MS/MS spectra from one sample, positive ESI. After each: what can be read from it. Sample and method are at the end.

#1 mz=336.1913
(84.0444,47) C4H6NO+ / (86.0970,210) C5H12N+ / (116.0710,82) C5H10NO2+ / (120.0799,999) C8H10N+ / (121.0832,133) / (123.0779,45) / (129.1091,51) / (130.0499,79) C5H8NO3+ / (136.0608,100) C4H10NO4+ / (137.0446,51) / (143.1162,83) / (158.0599,44) C10H8NO+ (loss of C7H18N2O3) / (198.0921,42) / (201.1223,67) C9H17N2O3+ (loss of C8H9NO) / (216.1258,60) / (223.1061,207) C11H15N2O3+ (loss of C6H11NO) / (233.1645,106) C14H21N2O+ (loss of C3H5NO3) / (305.1325,44)
Assignment: [M+H]+ of C17H25N3O4; a weak lead is Phe-Leu-Gly, CC(C)CC(NC(=O)C(N)Cc1ccccc1)C(=O)NCC(=O)O or something close to it. A better scan would help confirm this. (p = 0.51). It comes off at 134 s.

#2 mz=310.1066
(120.0800,10) / (182.0594,81) C12H8NO+ (loss of C6H8O3) / (210.0546,137) C13H8NO2+ (loss of C5H8O2) / (210.0909,98) C14H12NO+ (loss of C4H4O3) / (211.0577,11) / (211.0955,24) / (236.0721,15) / (238.0853,999) C15H12NO2+ (loss of C3H4O2) / (239.0883,164) / (248.2928,15) / (282.0752,364) C16H12NO4+ (loss of C2H4) / (283.0796,35) / (310.1065,482) C18H16NO4+ (precursor)
Assignment: Best ion formula, uncertain: C18H16NO4+. (p = 0.58). It comes off at 145 s.

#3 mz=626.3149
(86.0609,85) C4H8NO+ / (116.0721,46) / (136.0641,47) / (143.0797,74) / (143.1173,109) C7H15N2O+ / (155.0869,77) / (171.0761,390) C7H11N2O3+ / (189.0856,152) C7H13N2O4+ / (190.0926,53) C5H12N5O3+ / (268.1265,129) / (279.1287,53) C9H19N4O6+ / (286.1394,999) / (287.1417,61) / (343.1595,159) / (438.2326,52) / (456.2097,763) / (457.2168,126) C21H33N2O9+ (loss of C6H11N5O) / (624.0197,48)
Assignment: Best ion formula, uncertain: C27H44N7O10+. (p = 0.66). It comes off at 126 s.

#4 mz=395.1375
(86.0963,190) C5H12N+ / (99.0440,227) C5H7O2+ / (108.0448,154) C6H6NO+ / (117.0548,265) C5H9O3+ / (120.0817,294) / (124.0872,533) C6H10N3+ / (136.0754,768) C8H10NO+ / (137.0782,164) / (156.0108,702) C6H6NO2S+ / (174.0911,119) C11H12NO+ / (186.0323,822) / (192.1013,122) C11H14NO2+ / (204.0427,231) / (208.0962,495) C11H14NO3+ (loss of C6H9N3O2S) / (213.1203,182) / (272.0588,380) C11H14NO5S+ (loss of C6H9N3) / (279.0884,150) C15H11N4O2+ (loss of C2H12O3S) / (395.1393,999) C17H23N4O5S+ (precursor)
Assignment: Best ion formula, uncertain: C17H23N4O5S+. (p = 0.56). It comes off at 152 s.

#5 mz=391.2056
(86.0972,252) C5H12N+ / (102.0547,95) C4H8NO2+ / (110.0711,125) / (116.0702,230) C5H10NO2+ / (120.0810,207) C8H10N+ / (136.0758,236) C8H10NO+ / (150.0909,135) C9H12NO+ / (164.1069,175) C10H14NO+ / (170.0626,105) / (172.1155,97) / (173.1295,145) / (199.1828,167) / (230.1377,999) C11H20NO4+ (loss of C6H11NO4) / (231.1450,141) / (284.0896,88) / (307.1622,378) / (308.1691,191) C13H26NO7+ (loss of C4H5NO) / (355.1876,305) C17H27N2O6+ (loss of 2 H2O)
Assignment: Ion C17H31N2O8+, likely [M+H]+ of C17H30N2O8; structure open. A better scan would help confirm this. (p = 0.77). It comes off at 113 s.

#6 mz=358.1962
(70.0649,216) C4H8N+ / (84.0441,319) C4H6NO+ / (86.0970,880) C5H12N+ / (102.0547,300) C4H8NO2+ / (110.0711,178) C5H8N3+ / (112.0509,155) C4H6N3O+ / (116.0713,999) C5H10NO2+ / (120.0802,289) C8H10N+ / (143.1175,212) C7H15N2O+ / (183.1122,387) C9H15N2O2+ (loss of C7H13NO4) / (196.1429,311) C10H18N3O+ (loss of C6H10O5) / (197.1281,467) C10H17N2O2+ (loss of C6H11NO4) / (199.1793,300) C11H23N2O+ (loss of C5H5NO5) / (201.1250,212) / (213.1229,397) C10H17N2O3+ (loss of C6H11NO3) / (214.1545,210) C10H20N3O2+ (loss of C6H8O4) / (215.1377,800) C10H19N2O3+ (loss of C6H9NO3) / (217.1337,158) C13H17N2O+ (loss of C3H11NO5)
Assignment: Ion C16H28N3O6+, likely [M+H]+ of C16H27N3O6; structure open. (p = 0.82). It comes off at 123 s.
Ranked candidates for C16H27N3O6 [M+H]+: Leu-Glu-Pro, CC(C)CC(N)C(=O)NC(CCC(=O)O)C(=O)N1CCCC1C(=O)O (0.14); Glu-Leu-Pro, CC(C)CC(NC(=O)C(N)CCC(=O)O)C(=O)N1CCCC1C(=O)O (0.13); Ile-Glu-Pro, CCC(C)C(N)C(=O)NC(CCC(=O)O)C(=O)N1CCCC1C(=O)O (0.09); Glu-Ile-Pro, CCC(C)C(NC(=O)C(N)CCC(=O)O)C(=O)N1CCCC1C(=O)O (0.08); none of these (0.56)

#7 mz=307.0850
(93.0334,178) C6H5O+ / (96.0675,99) / (120.0444,323) C7H6NO+ (loss of C6H9N3O2S) / (122.0705,134) C6H8N3+ (loss of C7H7NO3S) / (123.0779,425) C6H9N3+• / (124.0864,999) C6H10N3+ (loss of C7H5NO3S) / (136.0395,349) C7H6NO2+ (loss of C6H9N3OS) / (148.0492,505) C7H6N3O+ (loss of C6H9NO2S) / (184.0046,700) / (186.0336,690) C6H8N3O2S+ (loss of C7H7NO) / (187.0327,96) C10H7N2S+ (loss of C3H8N2O3) / (204.0421,222) / (210.0540,261) / (210.0906,108) C12H10N4+• / (238.0863,895) C10H14N4OS+• / (241.1071,480) C13H13N4O+ (loss of H2O2S) / (282.0759,452) C11H14N4O3S+• / (307.0863,971) C13H15N4O3S+ (precursor)
Assignment: Tentatively Cc1cc(C)nc(NS(=O)(=O)c2ccc(NC=O)cc2)n1 (C13H14N4O3S, [M+H]+). (p = 0.55). It comes off at 152 s.
Ranked candidates for C13H14N4O3S [M+H]+: Cc1cc(C)nc(NS(=O)(=O)c2ccc(NC=O)cc2)n1 (0.55); formylsulfamethin, Cc1cc(NS(=O)(=O)c2ccc(NC=O)cc2)nc(C)n1 (0.03); none of these (0.42)

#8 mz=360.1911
(70.0660,253) C4H8N+ / (86.0971,149) C5H12N+ / (98.0593,40) C5H8NO+ / (116.0700,325) C5H10NO2+ / (120.0805,638) C8H10N+ / (141.1013,40) C7H13N2O+ / (156.1029,33) / (166.0839,35) / (187.1068,37) / (201.1219,100) C9H17N2O3+ (loss of C10H9NO) / (212.0885,35) / (213.1220,999) C10H17N2O3+ (loss of C9H9NO) / (214.1258,71) / (217.1328,322) C13H17N2O+ (loss of C6H9NO3) / (218.1382,79) / (229.1178,79) C10H17N2O4+ (loss of C9H9N) / (245.1288,68) C14H17N2O2+ (loss of C5H9NO2) / (296.0913,66)
Assignment: Likely Phe-Pro-Pro, NC(Cc1ccccc1)C(=O)N1CCCC1C(=O)N1CCCC1C(=O)O or a close isomer (C19H25N3O4, [M+H]+). (p = 0.72). It comes off at 152 s.
Ranked candidates for C19H25N3O4 [M+H]+: Phe-Pro-Pro, NC(Cc1ccccc1)C(=O)N1CCCC1C(=O)N1CCCC1C(=O)O (0.72); none of these (0.28)

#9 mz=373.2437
(70.0654,312) C4H8N+ / (84.0443,265) C4H6NO+ / (86.0968,918) C5H12N+ / (120.0803,530) C8H10N+ / (129.0642,330) / (131.1178,368) C6H15N2O+ / (132.1006,587) C6H14NO2+ / (197.1282,999) C10H17N2O2+ (loss of C7H16N2O3) / (208.0955,373) / (211.0858,417) / (215.1376,446) C10H19N2O3+ (loss of C7H14N2O2) / (225.1241,285) C11H17N2O3+ (loss of C6H16N2O2) / (238.0852,209) / (242.1498,503) C11H20N3O3+ (loss of C6H13NO2) / (243.1346,625) C11H19N2O4+ (loss of C6H14N2O) / (282.0760,205) / (296.0900,812) / (310.1070,337)
Assignment: Best ion formula, uncertain: C17H33N4O5+. (p = 0.56). It comes off at 154 s.

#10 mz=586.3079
(70.0658,103) C4H8N+ / (136.0780,64) / (199.1068,223) C9H15N2O3+ / (199.1787,164) / (200.1869,43) C9H22N5+ / (227.1017,367) C10H15N2O4+ / (228.1048,87) / (228.1772,40) / (245.0773,141) C9H13N2O6+ / (249.1567,56) / (263.0876,100) C9H15N2O7+ / (341.1507,83) / (359.1583,42) / (360.1389,999) C14H22N3O8+ / (361.1440,233) / (362.1456,60) / (389.1703,52) / (473.2242,71)
Assignment: Best ion formula, uncertain: C26H44N5O10+. The call may need more than this one scan. (p = 0.64). It comes off at 138 s.

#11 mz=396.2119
(74.0598,313) C3H8NO+ / (86.0973,987) / (101.0714,212) C4H9N2O+ / (116.0708,458) C5H10NO2+ / (120.0812,535) C8H10N+ / (124.0873,237) C6H10N3+ / (136.0770,632) / (142.1213,360) C8H16NO+ / (165.0593,279) / (182.0803,726) C9H12NO3+ / (187.1429,750) C9H19N2O2+ / (198.0907,469) C13H12NO+ (loss of C6H18N2O5) / (213.1231,305) C10H17N2O3+ (loss of C9H13NO3) / (215.1377,220) C10H19N2O3+ (loss of C9H11NO3) / (234.1118,388) C13H16NO3+ (loss of C6H14N2O3) / (237.1232,361) C12H17N2O3+ (loss of C7H13NO3) / (283.1288,999) C13H19N2O5+ (loss of C6H11NO) / (341.1508,345)
Assignment: [M+H]+ of C19H29N3O6; a weak lead is Thr-Leu-Tyr, CC(C)CC(NC(=O)C(N)C(C)O)C(=O)NC(Cc1ccc(O)cc1)C(=O)O or something close to it. Likely class: Polypeptides. (p = 0.51). It comes off at 132 s.

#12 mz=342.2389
(70.0649,110) C4H8N+ / (72.0839,94) / (86.0964,999) C5H12N+ / (87.0993,96) / (116.0702,462) C5H10NO2+ / (185.1642,104) C10H21N2O+ (loss of C7H11NO3) / (199.1802,502) C11H23N2O+ (loss of C6H9NO3) / (210.0797,136) / (211.0897,112) / (212.0882,89) / (229.1528,100) C11H21N2O3+ (loss of C6H11NO) / (231.1731,87) C16H23O+ (loss of CH9N3O3) / (238.0863,110) / (268.0585,113) / (282.0768,350) / (296.0922,335) / (298.1445,152) / (310.1087,253)
Assignment: Ion C17H32N3O4+, likely [M+H]+ of C17H31N3O4; structure open. (p = 0.82). It comes off at 148 s.
Ranked candidates for C17H31N3O4 [M+H]+: Leu-Leu-Pro, CC(C)CC(N)C(=O)NC(CC(C)C)C(=O)N1CCCC1C(=O)O (0.22); Ile-Ile-Pro, CCC(C)C(N)C(=O)NC(C(=O)N1CCCC1C(=O)O)C(C)CC (0.18); Ile-Leu-Pro, CCC(C)C(N)C(=O)NC(CC(C)C)C(=O)N1CCCC1C(=O)O (0.16); Leu-Ile-Pro, CCC(C)C(NC(=O)C(N)CC(C)C)C(=O)N1CCCC1C(=O)O (0.10); none of these (0.34)

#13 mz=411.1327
(86.0969,83) C5H12N+ / (92.0506,80) / (108.0445,415) C6H6NO+ / (122.0709,121) C6H8N3+ / (124.0869,564) C6H10N3+ / (133.0500,117) / (136.0760,149) C8H10NO+ / (156.0131,180) / (186.0324,999) / (204.0439,176) / (213.1228,262) C10H17N2O3+ (loss of C7H6N2O3S) / (224.0916,817) C11H14NO4+ (loss of C6H9N3O2S) / (225.0959,170) / (240.0868,192) C11H14NO5+ (loss of C6H9N3OS) / (279.0913,178) C12H15N4O2S+ (loss of C5H8O4) / (288.0527,241) C11H14NO6S+ (loss of C6H9N3) / (289.0552,73) / (411.1340,897) C17H23N4O6S+ (precursor)
Assignment: Ion C17H23N4O6S+, likely [M+H]+ of C17H22N4O6S; structure open. (p = 0.88). It comes off at 127 s.
Ranked candidates for C17H22N4O6S [M+H]+: Cc1cc(C)nc(NS(=O)(=O)c2ccc(NC3OCC(O)C(O)C3O)cc2)n1 (in silico) (0.16); Cc1cc(C)nc(NS(=O)(=O)c2ccc(NC3OC(CO)C(O)C3O)cc2)n1 (in silico) (0.04); none of these (0.80)

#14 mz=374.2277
(73.0835,125) / (86.0970,999) C5H12N+ / (112.0507,172) C4H6N3O+ / (120.0809,343) C8H10N+ / (130.0499,129) C5H8NO3+ / (136.0622,339) C7H8N2O+• / (136.0757,141) C8H10NO+ / (148.0615,317) / (152.0550,153) C4H10NO5+ / (173.0939,126) C10H11N3+• / (196.0618,376) C12H8N2O+• / (199.1808,402) C11H23N2O+ (loss of C6H9NO5) / (213.0842,170) / (217.0959,186) / (245.0886,139) C10H15NO6+• / (256.9638,136) / (261.1451,451) C11H21N2O5+ (loss of C6H11NO) / (262.1141,157)
Assignment: Ion C17H32N3O6+, likely [M+H]+ of C17H31N3O6; structure open. (p = 0.79). It comes off at 113 s.
Ranked candidates for C17H31N3O6 [M+H]+: Leu-Leu-Glu, CC(C)CC(N)C(=O)NC(CC(C)C)C(=O)NC(CCC(=O)O)C(=O)O (0.22); Ile-Ile-Glu, CCC(C)C(N)C(=O)NC(C(=O)NC(CCC(=O)O)C(=O)O)C(C)CC (0.13); Ile-Leu-Glu, CCC(C)C(N)C(=O)NC(CC(C)C)C(=O)NC(CCC(=O)O)C(=O)O (0.07); Leu-Ile-Glu, CCC(C)C(NC(=O)C(N)CC(C)C)C(=O)NC(CCC(=O)O)C(=O)O (0.06); none of these (0.52)

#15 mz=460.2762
(86.0967,213) C5H12N+ / (101.0721,96) / (116.0711,115) C5H10NO2+ / (136.0755,328) C8H10NO+ / (143.1178,290) C7H15N2O+ / (171.1136,164) / (185.1650,90) C10H21N2O+ / (186.1126,80) C9H16NO3+ / (187.1432,999) C9H19N2O2+ / (188.1470,102) / (203.1023,72) C8H15N2O4+ / (215.1383,149) C10H19N2O3+ / (227.1760,82) C12H23N2O2+ / (231.0961,90) C9H15N2O5+ / (246.1440,84) C10H20N3O4+ / (247.1238,67) C17H15N2+ / (249.1586,199) C14H21N2O2+ / (272.1603,287) C12H22N3O4+ (loss of C8H16N2O3)
Assignment: Best ion formula, uncertain: C20H38N5O7+. (p = 0.50). It comes off at 149 s.

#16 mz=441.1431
(92.0492,107) C6H6N+ / (93.0563,95) C6H7N+• / (108.0437,358) C6H6NO+ / (122.0607,163) C7H8NO+ / (124.0866,596) C6H10N3+ (*Nc1nc(C)cc(C)n1) / (127.0392,88) C6H7O3+ / (134.0595,115) C8H8NO+ / (136.0614,89) / (145.0510,91) C7H5N4+ / (156.0111,378) C6H6NO2S+ / (186.0317,846) C6H8N3O2S+ (*S(=O)(=O)Nc1nc(C)cc(C)n1) / (204.0412,206) / (231.0968,110) C9H15N2O5+ / (238.1083,89) / (254.1012,470) C12H16NO5+ (*c1ccc(NC2OC(CO)C(O)C(O)C2O)cc1) / (318.0647,143) C12H16NO7S+ (*S(=O)(=O)c1ccc(NC2OC(CO)C(O)C(O)C2O)cc1) / (321.0988,126) / (441.1432,999) C18H25N4O7S+ (precursor)
Assignment: [M+H]+ of C18H24N4O7S, probably Cc1cc(C)nc(NS(=O)(=O)c2ccc(NC3OC(CO)C(O)C(O)C3O)cc2)n1. Likely class: Benzene and substituted derivatives. (p = 0.77). It comes off at 115 s.
Ranked candidates for C18H24N4O7S [M+H]+: Cc1cc(C)nc(NS(=O)(=O)c2ccc(NC3OC(CO)C(O)C(O)C3O)cc2)n1 (0.77); none of these (0.23)

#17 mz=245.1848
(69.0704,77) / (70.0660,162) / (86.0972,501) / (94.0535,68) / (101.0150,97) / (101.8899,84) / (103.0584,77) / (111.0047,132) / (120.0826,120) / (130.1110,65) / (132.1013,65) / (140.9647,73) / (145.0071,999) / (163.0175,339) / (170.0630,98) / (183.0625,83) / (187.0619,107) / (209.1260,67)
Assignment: Best ion formula, uncertain: C12H25N2O3+. Some main peaks are unassigned, so the spectrum may be mixed. It comes off at 121 s.

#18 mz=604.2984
(70.0660,425) / (116.0703,278) C5H10NO2+ / (136.0756,715) C8H10NO+ / (169.1331,724) C9H17N2O+ / (197.1284,705) C10H17N2O2+ / (213.1212,234) C8H15N5O2+• / (227.1030,793) C10H15N2O4+ / (233.1288,838) C13H17N2O2+ / (261.1228,922) C14H17N2O3+ / (262.1227,227) C18H16NO+ / (326.1713,870) C15H24N3O5+ / (360.1927,481) / (361.1980,196) / (441.2337,356) C20H33N4O7+ (loss of C9H9NO2) / (461.2419,294) C28H33N2O4+ (loss of CH9N3O5) / (489.2361,940) / (490.2406,245) / (604.3004,999) C29H42N5O9+ (precursor)
Assignment: Likely beta-casochemotide-1, CC(C)C(NC(=O)C1CCCN1C(=O)C(N)Cc1ccc(O)cc1)C(=O)NC(CCC(=O)O)C(=O)N1CCCC1C(=O)O or a close isomer (C29H41N5O9, [M+H]+). Likely class: Polypeptides. (p = 0.72). It comes off at 148 s.
Ranked candidates for C29H41N5O9 [M+H]+: beta-casochemotide-1, CC(C)C(NC(=O)C1CCCN1C(=O)C(N)Cc1ccc(O)cc1)C(=O)NC(CCC(=O)O)C(=O)N1CCCC1C(=O)O (0.72); none of these (0.28)

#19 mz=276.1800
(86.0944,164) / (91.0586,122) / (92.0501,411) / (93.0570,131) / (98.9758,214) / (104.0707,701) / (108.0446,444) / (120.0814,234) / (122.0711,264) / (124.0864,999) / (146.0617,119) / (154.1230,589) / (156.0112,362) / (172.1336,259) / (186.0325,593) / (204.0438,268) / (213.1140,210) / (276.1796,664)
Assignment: Best ion formula, uncertain: C13H26NO5+. It comes off at 147 s.

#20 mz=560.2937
(86.0970,999) C5H12N+ / (130.0499,158) C5H8NO3+ / (131.1177,232) C6H15N2O+ / (143.1183,282) C7H15N2O+ / (171.1127,458) C8H15N2O2+ / (213.0874,118) C9H13N2O4+ / (215.1379,233) C10H19N2O3+ / (241.0803,346) C10H13N2O5+ / (242.1498,422) C11H20N3O3+ / (243.1346,153) C11H19N2O4+ / (245.1134,146) C10H17N2O5+ / (259.0915,963) C10H15N2O6+ / (260.0952,118) / (277.1034,203) C10H17N2O7+ / (284.1952,250) C14H26N3O3+ / (390.1876,127) / (413.2402,194) C19H33N4O6+ (loss of C5H9NO4) / (560.2961,380) C24H42N5O10+ (precursor)
Assignment: Best ion formula, uncertain: C24H42N5O10+. (p = 0.59). It comes off at 149 s.

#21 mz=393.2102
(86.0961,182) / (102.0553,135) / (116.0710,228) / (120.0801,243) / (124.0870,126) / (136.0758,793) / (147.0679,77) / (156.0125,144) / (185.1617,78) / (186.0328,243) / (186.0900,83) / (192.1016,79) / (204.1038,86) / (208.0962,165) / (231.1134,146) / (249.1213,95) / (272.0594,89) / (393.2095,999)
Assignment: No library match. No confident formula. Low-mass fragments fit 136.0758 C8H10NO+, 120.0801 C8H10N+, 116.0710 C5H10NO2+, 102.0553 C4H8NO2+, 86.0961 C5H12N+. Possible markers: 136.0758 (tyrosine immonium), 120.0801 (phenylalanine immonium), 86.0961 (leucine or isoleucine immonium). It comes off at 149 s.

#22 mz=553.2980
(116.0721,120) / (120.0807,122) C8H10N+ / (127.0864,168) C6H11N2O+ / (152.0559,95) / (155.0846,96) C12H11+ / (171.0769,144) C7H11N2O3+ / (173.0878,110) / (211.1062,93) C10H15N2O3+ / (212.1019,93) C9H14N3O3+ / (213.1257,102) / (244.1275,103) C10H18N3O4+ / (268.1291,167) C12H18N3O4+ / (276.1814,104) / (286.1388,580) C12H20N3O5+ / (383.1932,999) / (384.1991,271) / (440.2159,205) C24H30N3O5+ (loss of CH11N3O3) / (553.2984,264) C25H41N6O8+ (precursor)
Assignment: Ion C25H41N6O8+, likely [M+H]+ of C25H40N6O8; structure open. (p = 0.75). It comes off at 131 s.
Ranked candidates for C25H40N6O8 [M+H]+: CC(C)CC(N)C(=O)NCC(=O)N1CCCC1C(=O)N1CC(O)CC1C(=O)NCC(=O)N1CCCC1C(=O)O (in silico) (0.07); CCC(C)C(N)C(=O)NCC(=O)N1CCCC1C(=O)N1CC(O)CC1C(=O)NCC(=O)N1CCCC1C(=O)O (in silico) (0.03); none of these (0.90)

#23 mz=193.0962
(69.0347,276) / (82.0662,47) / (96.0440,230) C5H6NO+ (loss of C5H7NO) / (96.9940,50) / (97.0397,484) C4H5N2O+ (loss of C6H8O) / (97.0784,190) / (108.0459,48) / (109.9889,51) / (118.0685,66) / (125.0711,999) C6H9N2O+ (loss of C4H4O) / (126.0735,145) / (128.0544,45) / (130.9638,52) / (135.0437,320) C8H7O2+ (loss of C2H6N2) / (136.0489,57) / (140.9592,49) / (142.9548,48) / (153.9789,50)
Assignment: Ion C10H13N2O2+, likely [M+H]+ of C10H12N2O2; structure open. A better scan would help confirm this. (p = 0.79). It comes off at 139 s.

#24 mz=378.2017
(70.0647,67) C4H8N+ / (87.0558,70) C3H7N2O+ / (116.0702,439) C5H10NO2+ / (120.0804,466) C8H10N+ / (136.0762,999) C8H10NO+ / (137.0810,67) / (160.0931,68) / (172.0759,99) C11H10NO+ / (175.0856,79) C10H11N2O+ / (195.0786,117) C12H9N3+• / (196.0600,622) C9H10NO4+ (loss of C10H18N2O) / (200.1288,128) C10H18NO3+ (loss of C9H10N2O2) / (213.0902,100) C14H13O2+ (loss of C5H15N3O3) / (215.1407,106) C13H17N3+• / (217.0969,320) C12H13N2O2+ (loss of C7H15NO3) / (228.0665,136) / (235.1452,317) / (236.1448,73)
Assignment: [M+H]+ of C19H27N3O5; a weak lead is Tyr-Val-Pro, CC(C)C(NC(=O)C(N)Cc1ccc(O)cc1)C(=O)N1CCCC1C(=O)O or something close to it. (p = 0.52). It comes off at 114 s.
Ranked candidates for C19H27N3O5 [M+H]+: Tyr-Val-Pro, CC(C)C(NC(=O)C(N)Cc1ccc(O)cc1)C(=O)N1CCCC1C(=O)O (0.40); Val-Tyr-Pro, CC(C)C(N)C(=O)NC(Cc1ccc(O)cc1)C(=O)N1CCCC1C(=O)O (0.08); none of these (0.52)

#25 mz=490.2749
(86.0970,199) C5H12N+ / (116.0707,387) C5H10NO2+ / (198.1113,434) C10H16NO3+ / (212.1275,409) C11H18NO3+ / (213.1253,358) C13H15N3+• / (216.1236,747) C10H18NO4+ / (230.1381,568) C11H20NO4+ / (234.1320,319) C10H20NO5+ / (248.1489,336) C11H22NO5+ / (263.1753,998) C15H23N2O2+ / (265.1891,190) C15H25N2O2+ / (275.1767,176) / (291.1709,690) / (292.1707,193) / (293.1884,253) C21H25O+ (loss of CH15N3O8) / (311.1964,999) C16H27N2O4+ (loss of C6H13NO5) / (329.2086,270) / (406.2360,374)
Assignment: Ion C22H40N3O9+, likely [M+H]+ of C22H39N3O9; structure open. Likely class: Carboxylic acids and derivatives. (p = 0.88). It comes off at 127 s.

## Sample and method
Source: Pseudomonas aeruginosa
MS platform: impact
Study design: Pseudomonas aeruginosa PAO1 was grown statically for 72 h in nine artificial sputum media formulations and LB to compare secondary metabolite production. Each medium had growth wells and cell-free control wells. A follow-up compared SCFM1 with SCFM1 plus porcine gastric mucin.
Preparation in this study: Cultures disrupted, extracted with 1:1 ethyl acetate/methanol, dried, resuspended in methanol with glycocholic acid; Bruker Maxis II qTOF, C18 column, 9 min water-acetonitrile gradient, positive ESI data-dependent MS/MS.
Strain: PAO1
Setting: static 24-well plate, 37 C
Porcine gastric mucin % w/v: 0.5
Medium: Soothill artificial sputum medium
Time: 72 h
Dataset: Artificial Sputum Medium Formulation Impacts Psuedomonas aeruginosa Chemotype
Keywords: artificial sputum medium, ASM, Biofilm
Accession: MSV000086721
